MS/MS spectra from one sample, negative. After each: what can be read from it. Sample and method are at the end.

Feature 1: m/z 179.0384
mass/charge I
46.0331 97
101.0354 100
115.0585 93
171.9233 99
Ion formula probably C6H11O4S-. A better scan would help confirm this. Some main peaks are unassigned, so the spectrum may be mixed. Retention time: 12 s. Energy setting: 77.

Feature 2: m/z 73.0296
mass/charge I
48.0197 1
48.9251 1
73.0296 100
Ion formula probably C3H5O2-. A better scan would help confirm this. Retention time: 12 s. Energy setting: 77.

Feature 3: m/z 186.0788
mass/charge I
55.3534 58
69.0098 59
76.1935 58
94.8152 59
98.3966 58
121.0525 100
Ion formula probably C9H8N5-. Some main peaks are unassigned, so the spectrum may be mixed. Retention time: 12 s. Energy setting: 77.

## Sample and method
Organism: Escherichia coli
Instrument: Thermo Orbitrap Exploris 240
Time: 2 h
Material: bacterial cell pellet
Strain: clinical isolate
Treatment: untreated growth control
Project: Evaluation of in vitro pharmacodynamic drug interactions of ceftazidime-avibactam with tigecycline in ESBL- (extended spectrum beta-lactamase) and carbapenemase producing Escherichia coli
